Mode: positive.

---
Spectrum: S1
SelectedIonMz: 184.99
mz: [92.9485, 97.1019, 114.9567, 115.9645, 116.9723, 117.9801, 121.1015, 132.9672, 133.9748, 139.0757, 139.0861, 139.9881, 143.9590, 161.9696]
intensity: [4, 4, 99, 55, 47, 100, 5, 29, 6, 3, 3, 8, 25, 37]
Reads as inorganic or metal-containing ion. Observed at 7.9 min.

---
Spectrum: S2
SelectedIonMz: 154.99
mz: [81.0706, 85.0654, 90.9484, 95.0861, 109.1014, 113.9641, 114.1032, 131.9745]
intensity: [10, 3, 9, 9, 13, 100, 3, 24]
Likely iron adduct ion: FeC4H7N2O+. Observed at 7.9 min.

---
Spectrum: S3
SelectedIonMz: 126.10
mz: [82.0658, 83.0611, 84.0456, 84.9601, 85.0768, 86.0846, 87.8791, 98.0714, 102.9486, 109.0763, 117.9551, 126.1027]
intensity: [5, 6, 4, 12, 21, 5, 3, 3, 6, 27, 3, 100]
No confident formula. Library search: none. Observed at 8.0 min.

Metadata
Mass spectrometer: Q Exactive
Preparation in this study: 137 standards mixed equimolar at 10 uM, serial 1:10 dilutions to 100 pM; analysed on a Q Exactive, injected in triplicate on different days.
Sample metadata: material: mixture of 137 standard compounds; dose: 100 pM; method: Q Exactive; run type: standard
Study: 137 Standarts QE No Background
Keywords: Calibration Curve, 137 Standards
Repository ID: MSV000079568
